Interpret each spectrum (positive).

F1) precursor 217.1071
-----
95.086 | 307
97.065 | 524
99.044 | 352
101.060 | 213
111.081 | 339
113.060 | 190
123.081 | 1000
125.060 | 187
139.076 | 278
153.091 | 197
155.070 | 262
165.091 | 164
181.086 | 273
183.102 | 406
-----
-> Ion C10H17O5+, likely [M+H]+ of C10H16O5; structure open. RT 1.4 min.
Fragment ions: 95.086 = C7H11+ loss of C3H6O5; 97.065 = C6H9O+ loss of C4H8O4; 99.044 = C5H7O2+ loss of C5H10O3; 101.060 = C5H9O2+ loss of C5H8O3; 111.081 = C7H11O+ loss of C3H6O4; 113.060 = C6H9O2+ loss of C4H8O3; 125.060 = C7H9O2+ loss of C3H8O3; 139.076 = C8H11O2+ loss of C2H6O3; 153.091 = C9H13O2+ loss of CH2O2 + H2O; 155.070 = C8H11O3+ loss of C2H6O2; 181.086 = C10H13O3+ loss of 2 H2O

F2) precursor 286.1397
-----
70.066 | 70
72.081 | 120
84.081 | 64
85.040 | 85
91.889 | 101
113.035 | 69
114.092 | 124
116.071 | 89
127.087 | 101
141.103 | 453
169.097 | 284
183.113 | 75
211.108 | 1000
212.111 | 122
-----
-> Ion C12H20N3O5+, likely [M+H]+ of C12H19N3O5; structure open. Likely class: Carboxylic acids and derivatives. RT 1.3 min.
Fragment ions: 70.066 = C4H8N+; 72.081 = C4H10N+; 84.081 = C5H10N+; 85.040 = C3H5N2O+; 113.035 = C4H5N2O2+ loss of C8H15NO3; 114.092 = C6H12NO+ loss of C6H8N2O4; 116.071 = C5H10NO2+ loss of C7H10N2O3; 127.087 = C6H11N2O+ loss of C6H9NO4; 141.103 = C7H13N2O+ loss of C5H7NO4; 169.097 = C8H13N2O2+ loss of C4H7NO3; 183.113 = C9H15N2O2+ loss of C3H5NO3; 211.108 = C10H15N2O3+ loss of C2H5NO2
Ranked candidates for C12H19N3O5 [M+H]+: CC(C)CC1NC(=O)C(CC(=O)NCC(=O)O)NC1=O (in silico) (14%); other (86%)

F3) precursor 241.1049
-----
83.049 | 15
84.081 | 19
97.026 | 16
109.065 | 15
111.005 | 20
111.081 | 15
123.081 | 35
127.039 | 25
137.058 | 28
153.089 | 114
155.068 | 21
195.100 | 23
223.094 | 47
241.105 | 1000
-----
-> Precursor loses H2O to 223.094, CH2O2 to 195.100. Low-mass fragments fit 111.081 C7H11O+, 84.081 C5H10N+, 83.049 C5H7O+. Possible markers: 84.081 (lysine or pipecolate immonium). RT 1.2 min.

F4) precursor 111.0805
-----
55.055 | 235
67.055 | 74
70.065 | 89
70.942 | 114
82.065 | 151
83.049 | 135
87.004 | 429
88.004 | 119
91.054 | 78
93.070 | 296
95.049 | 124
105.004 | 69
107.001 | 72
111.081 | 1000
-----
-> Precursor loses H2O to 93.070, C2H4 to 83.049. Low-mass fragments fit 93.070 C7H9+, 83.049 C5H7O+, 82.065 C5H8N+, 70.065 C4H8N+, 67.055 C5H7+, 55.055 C4H7+. Possible markers: 70.065 (proline immonium). RT 1.3 min.

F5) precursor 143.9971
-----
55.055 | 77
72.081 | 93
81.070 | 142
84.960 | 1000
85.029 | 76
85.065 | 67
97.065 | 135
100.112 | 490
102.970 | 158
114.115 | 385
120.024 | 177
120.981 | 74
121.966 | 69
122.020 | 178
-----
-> Unknown. RT 1.2 min.

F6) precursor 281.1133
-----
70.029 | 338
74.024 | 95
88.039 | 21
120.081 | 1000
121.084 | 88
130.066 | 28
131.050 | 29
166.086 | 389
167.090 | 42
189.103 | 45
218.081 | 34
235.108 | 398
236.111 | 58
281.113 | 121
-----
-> Tentatively beta-aspartyl-phenylalanine, NC(CC(=O)NC(Cc1ccccc1)C(=O)O)C(=O)O (C13H16N2O5, [M+H]+). RT 1.5 min.
Fragment ions: 70.029 = C3H4NO+; 74.024 = C2H4NO2+; 120.081 = C8H10N+ loss of C5H7NO5; 166.086 = C9H12NO2+ loss of C4H5NO3; 189.103 = C11H13N2O+ loss of C2H4O4; 235.108 = C12H15N2O3+ loss of CH2O2; 281.113 = precursor
Ranked candidates for C13H16N2O5 [M+H]+: beta-aspartyl-phenylalanine, NC(CC(=O)NC(Cc1ccccc1)C(=O)O)C(=O)O (62%); Asp-Phe, NC(CC(=O)O)C(=O)NC(Cc1ccccc1)C(=O)O (5%); other (33%)

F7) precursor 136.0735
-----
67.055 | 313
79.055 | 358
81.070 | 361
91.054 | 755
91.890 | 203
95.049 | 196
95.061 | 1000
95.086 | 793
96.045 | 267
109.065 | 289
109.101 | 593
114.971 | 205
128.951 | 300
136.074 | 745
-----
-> Low-mass fragments fit 95.061 C5H7N2+, 81.070 C6H9+, 67.055 C5H7+. RT 1.3 min.

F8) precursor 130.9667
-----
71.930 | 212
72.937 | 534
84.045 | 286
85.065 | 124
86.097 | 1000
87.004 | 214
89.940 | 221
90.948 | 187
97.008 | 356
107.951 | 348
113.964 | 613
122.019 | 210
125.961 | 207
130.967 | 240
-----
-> Likely iron adduct ion: FeC2H5NO2+. RT 1.4 min.

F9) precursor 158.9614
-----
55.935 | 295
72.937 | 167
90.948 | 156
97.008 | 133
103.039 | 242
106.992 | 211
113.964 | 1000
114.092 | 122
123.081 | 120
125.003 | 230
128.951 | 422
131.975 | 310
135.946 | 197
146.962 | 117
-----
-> Likely inorganic or metal-containing ion. RT 1.4 min.

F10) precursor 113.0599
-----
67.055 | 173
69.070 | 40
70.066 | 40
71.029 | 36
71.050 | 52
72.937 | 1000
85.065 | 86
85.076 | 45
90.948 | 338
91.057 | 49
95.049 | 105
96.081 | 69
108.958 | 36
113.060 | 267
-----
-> Ion C6H9O2+, likely [M+H]+ of C6H8O2; structure open. Much of the strong signal is not assigned to this ion. RT 1.1 min.

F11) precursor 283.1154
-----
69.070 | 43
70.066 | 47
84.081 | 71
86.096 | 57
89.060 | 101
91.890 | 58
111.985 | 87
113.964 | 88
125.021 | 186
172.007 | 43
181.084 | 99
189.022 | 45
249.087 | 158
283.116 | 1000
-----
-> Low-mass fragments fit 89.060 C4H9O2+, 86.096 C5H12N+, 84.081 C5H10N+, 70.066 C4H8N+, 69.070 C5H9+. Possible markers: 89.060 (polyethylene glycol unit), 86.096 (leucine or isoleucine immonium), 84.081 (lysine or pipecolate immonium). RT 1.2 min.

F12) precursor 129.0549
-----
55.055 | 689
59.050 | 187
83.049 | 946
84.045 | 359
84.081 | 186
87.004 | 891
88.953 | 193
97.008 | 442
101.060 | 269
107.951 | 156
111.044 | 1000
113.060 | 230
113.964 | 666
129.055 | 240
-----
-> Precursor loses H2O to 111.044, CO to 101.060, CH2O2 to 83.049, C2H2O3 to 55.055. Low-mass fragments fit 113.060 C6H9O2+, 111.044 C6H7O2+, 101.060 C5H9O2+, 84.045 C4H6NO+, 83.049 C5H7O+, 59.050 C3H7O+, 55.055 C4H7+. Possible markers: 84.045 (glutamate or glutamine fragment). RT 1.2 min.

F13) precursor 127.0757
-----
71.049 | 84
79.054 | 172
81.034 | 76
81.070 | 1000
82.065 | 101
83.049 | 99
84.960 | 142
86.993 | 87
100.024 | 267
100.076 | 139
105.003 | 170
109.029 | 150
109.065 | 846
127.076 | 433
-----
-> Ion C7H11O2+, likely [M+H]+ of C7H10O2; structure open. RT 1.4 min.
Fragment ions: 71.049 = C4H7O+ loss of C3H4O; 79.054 = C6H7+ loss of CH4O2; 81.034 = C5H5O+ loss of C2H6O; 81.070 = C6H9+ loss of CH2O2; 83.049 = C5H7O+ loss of C2H4O; 109.065 = C7H9O+ loss of H2O; 127.076 = precursor

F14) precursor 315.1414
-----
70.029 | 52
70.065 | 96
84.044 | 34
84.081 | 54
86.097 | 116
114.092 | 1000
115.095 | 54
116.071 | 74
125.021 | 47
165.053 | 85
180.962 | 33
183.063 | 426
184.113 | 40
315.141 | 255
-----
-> Low-mass fragments fit 116.071 C5H10NO2+, 114.092 C6H12NO+, 86.097 C5H12N+, 84.081 C5H10N+, 70.065 C4H8N+, 70.029 C3H4NO+. RT 1.4 min.

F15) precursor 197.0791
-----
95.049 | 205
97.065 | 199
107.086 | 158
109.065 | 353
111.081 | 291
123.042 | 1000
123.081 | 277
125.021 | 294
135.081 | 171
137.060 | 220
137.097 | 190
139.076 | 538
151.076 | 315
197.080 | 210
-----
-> Best ion formula, uncertain: C8H14NaO4+. The call may need more than this one scan. RT 1.4 min.
Fragment ions: 95.049 = C6H7O+ loss of C2H7NaO3; 97.065 = C6H9O+ loss of C2H5NaO3; 109.065 = C7H9O+ loss of CH5NaO3; 111.081 = C7H11O+ loss of CH3NaO3; 123.042 = C5H8NaO2+ loss of C3H6O2; 125.021 = C4H6NaO3+ loss of C4H8O; 137.060 = C8H9O2+ loss of H5NaO2; 139.076 = C8H11O2+ loss of H3NaO2; 197.080 = precursor

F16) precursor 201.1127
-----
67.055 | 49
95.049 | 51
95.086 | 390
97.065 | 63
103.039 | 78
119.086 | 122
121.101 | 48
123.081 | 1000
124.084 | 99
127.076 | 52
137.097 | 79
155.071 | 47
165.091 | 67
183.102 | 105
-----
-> Ion C10H17O4+, likely [M+H]+ of C10H16O4; structure open. RT 1.2 min.
Fragment ions: 67.055 = C5H7+ loss of C5H10O4; 95.049 = C6H7O+ loss of C4H10O3; 95.086 = C7H11+ loss of C3H6O4; 97.065 = C6H9O+ loss of C4H8O3; 103.039 = C4H7O3+ loss of C6H10O; 119.086 = C9H11+ loss of CH6O4; 127.076 = C7H11O2+ loss of C3H6O2; 155.071 = C8H11O3+ loss of C2H6O; 165.091 = C10H13O2+ loss of 2 H2O; 183.102 = C10H15O3+ loss of H2O

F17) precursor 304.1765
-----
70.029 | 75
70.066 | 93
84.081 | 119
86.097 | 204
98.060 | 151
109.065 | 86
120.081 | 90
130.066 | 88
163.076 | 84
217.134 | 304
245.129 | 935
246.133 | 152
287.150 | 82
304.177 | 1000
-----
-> Best ion formula, uncertain: C15H22N5O2+. RT 1.3 min.
Fragment ions: 70.029 = C3H4NO+; 70.066 = C4H8N+; 84.081 = C5H10N+; 86.097 = C5H12N+; 98.060 = C5H8NO+; 109.065 = C7H9O+ loss of C8H13N5O; 120.081 = C8H10N+ loss of C7H12N4O2; 130.066 = C9H8N+ loss of C6H14N4O2; 163.076 = C10H11O2+ loss of C5H11N5; 217.134 = C13H17N2O+ loss of C2H5N3O; 245.129 = C14H17N2O2+ loss of CH5N3; 287.150 = C15H19N4O2+ loss of NH3; 304.177 = precursor
Ranked candidates for C15H21N5O2 [M+H]+: N=C(N)NCCCC1NC(=O)C(Cc2ccccc2)NC1=O (37%); other (63%)

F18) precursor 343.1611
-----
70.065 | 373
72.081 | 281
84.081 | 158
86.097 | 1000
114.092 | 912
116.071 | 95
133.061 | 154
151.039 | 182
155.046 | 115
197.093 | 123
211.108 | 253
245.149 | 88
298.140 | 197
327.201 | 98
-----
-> Best ion formula, uncertain: C14H23N4O6+. RT 1.3 min.
Fragment ions: 70.065 = C4H8N+; 72.081 = C4H10N+; 84.081 = C5H10N+; 86.097 = C5H12N+; 114.092 = C6H12NO+; 116.071 = C5H10NO2+; 133.061 = C4H9N2O3+; 151.039 = C8H7O3+ loss of C6H16N4O3; 155.046 = C6H7N2O3+ loss of C8H16N2O3; 197.093 = C9H13N2O3+ loss of C5H10N2O3; 211.108 = C10H15N2O3+ loss of C4H8N2O3; 245.149 = C11H21N2O4+ loss of C3H2N2O2; 298.140 = C13H20N3O5+ loss of CH3NO
Ranked candidates for C14H22N4O6 [M+H]+: C=C(NC(=O)C(CC(C)C)NC=O)C(=O)NC(CC(=O)O)C(N)=O (in silico) (11%); other (89%)

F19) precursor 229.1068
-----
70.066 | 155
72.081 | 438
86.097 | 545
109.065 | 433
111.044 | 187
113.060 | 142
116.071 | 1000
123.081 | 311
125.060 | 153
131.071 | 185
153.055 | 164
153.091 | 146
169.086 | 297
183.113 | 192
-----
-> Precursor loses C2H4O2 to 169.086. Low-mass fragments fit 153.055 C8H9O3+, 131.071 C6H11O3+, 125.060 C7H9O2+, 113.060 C6H9O2+, 111.044 C6H7O2+, 109.065 C7H9O+, 86.097 C5H12N+, 72.081 C4H10N+, 70.066 C4H8N+. Possible markers: 86.097 (leucine or isoleucine immonium), 70.066 (proline immonium). RT 1.4 min.

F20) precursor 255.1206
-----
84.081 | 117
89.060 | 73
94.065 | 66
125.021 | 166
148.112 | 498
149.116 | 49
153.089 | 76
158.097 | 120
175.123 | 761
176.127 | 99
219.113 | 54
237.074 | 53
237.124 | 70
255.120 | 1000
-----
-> Low-mass fragments fit 158.097 C11H12N+, 148.112 C10H14N+, 94.065 C6H8N+, 89.060 C4H9O2+, 84.081 C5H10N+. Possible markers: 84.081 (lysine or pipecolate immonium). RT 1.1 min.

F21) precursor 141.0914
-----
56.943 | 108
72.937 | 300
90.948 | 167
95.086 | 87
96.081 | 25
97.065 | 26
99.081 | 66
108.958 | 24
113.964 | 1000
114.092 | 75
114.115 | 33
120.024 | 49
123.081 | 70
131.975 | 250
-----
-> Ion C8H13O2+, likely [M+H]+ of C8H12O2; structure open. Much of the strong signal is not assigned to this ion. RT 1.3 min.

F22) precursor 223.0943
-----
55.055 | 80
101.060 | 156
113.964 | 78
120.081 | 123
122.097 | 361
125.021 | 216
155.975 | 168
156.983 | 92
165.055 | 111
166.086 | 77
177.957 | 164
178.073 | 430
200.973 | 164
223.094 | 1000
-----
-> Precursor loses CH3NO to 178.073. Low-mass fragments fit 120.081 C8H10N+, 101.060 C5H9O2+, 55.055 C4H7+. Possible markers: 120.081 (phenylalanine immonium). RT 1.2 min.

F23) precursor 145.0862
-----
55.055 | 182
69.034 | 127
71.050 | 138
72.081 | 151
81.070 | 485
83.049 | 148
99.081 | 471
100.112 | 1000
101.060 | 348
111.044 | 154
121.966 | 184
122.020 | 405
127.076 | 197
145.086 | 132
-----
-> Ion C7H13O3+, likely [M+H]+ of C7H12O3; structure open. RT 1.2 min.
Fragment ions: 55.055 = C4H7+ loss of C3H6O3; 69.034 = C4H5O+ loss of C3H8O2; 71.050 = C4H7O+ loss of C3H6O2; 81.070 = C6H9+ loss of CH2O2 + H2O; 83.049 = C5H7O+ loss of C2H6O2; 99.081 = C6H11O+ loss of CH2O2; 101.060 = C5H9O2+ loss of C2H4O; 111.044 = C6H7O2+ loss of CH6O; 127.076 = C7H11O2+ loss of H2O; 145.086 = precursor

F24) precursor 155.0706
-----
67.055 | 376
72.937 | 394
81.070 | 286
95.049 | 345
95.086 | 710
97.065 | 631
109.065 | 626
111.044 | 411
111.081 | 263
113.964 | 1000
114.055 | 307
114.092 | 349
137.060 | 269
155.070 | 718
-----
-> Ion C8H11O3+, likely [M+H]+ of C8H10O3; structure open. RT 1.4 min.
Fragment ions: 67.055 = C5H7+ loss of C3H4O3; 81.070 = C6H9+ loss of C2H2O3; 95.049 = C6H7O+ loss of C2H4O2; 97.065 = C6H9O+ loss of C2H2O2; 109.065 = C7H9O+ loss of CH2O2; 111.044 = C6H7O2+ loss of C2H4O; 111.081 = C7H11O+ loss of CO2; 137.060 = C8H9O2+ loss of H2O; 155.070 = precursor

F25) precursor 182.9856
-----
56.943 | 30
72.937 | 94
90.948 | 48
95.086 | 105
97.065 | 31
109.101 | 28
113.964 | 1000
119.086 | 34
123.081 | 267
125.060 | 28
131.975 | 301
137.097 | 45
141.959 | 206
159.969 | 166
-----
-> Likely inorganic or metal-containing ion. RT 1.2 min.

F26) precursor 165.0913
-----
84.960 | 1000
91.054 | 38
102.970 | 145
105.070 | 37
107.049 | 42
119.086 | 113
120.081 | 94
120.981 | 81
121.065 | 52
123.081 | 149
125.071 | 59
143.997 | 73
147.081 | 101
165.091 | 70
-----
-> Composition C10H13O2+; not identified further. Much of the strong signal is not assigned to this ion. RT 1.3 min.

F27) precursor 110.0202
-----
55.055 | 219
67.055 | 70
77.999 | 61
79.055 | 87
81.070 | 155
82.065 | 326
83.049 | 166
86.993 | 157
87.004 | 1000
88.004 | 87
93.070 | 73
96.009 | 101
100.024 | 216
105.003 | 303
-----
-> Likely magnesium adduct ion: MgC2H4N3O+. RT 1.2 min.

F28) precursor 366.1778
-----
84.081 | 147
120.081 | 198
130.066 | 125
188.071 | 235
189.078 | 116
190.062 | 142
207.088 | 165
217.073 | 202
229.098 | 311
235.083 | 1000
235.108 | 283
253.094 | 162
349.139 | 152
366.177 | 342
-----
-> Low-mass fragments fit 130.066 C9H8N+, 120.081 C8H10N+, 84.081 C5H10N+. Possible markers: 120.081 (phenylalanine immonium). RT 1.2 min.

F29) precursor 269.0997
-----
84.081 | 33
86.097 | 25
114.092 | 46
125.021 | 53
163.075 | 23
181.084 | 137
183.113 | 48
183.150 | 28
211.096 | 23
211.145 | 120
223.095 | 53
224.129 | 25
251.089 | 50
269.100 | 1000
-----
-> Precursor loses H2O to 251.089, CH2O2 to 223.095. Low-mass fragments fit 114.092 C6H12NO+, 86.097 C5H12N+, 84.081 C5H10N+. Possible markers: 86.097 (leucine or isoleucine immonium), 84.081 (lysine or pipecolate immonium). RT 1.3 min.

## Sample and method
Organism: Mus musculus
Acquired on: Q Exactive
Preparation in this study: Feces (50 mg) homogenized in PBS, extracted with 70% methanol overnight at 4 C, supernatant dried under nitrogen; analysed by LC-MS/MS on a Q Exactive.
Material: feces
Treatment: mono-colonized with Prevotella copri
Project: Mono-Colonized GF Reporter Mice
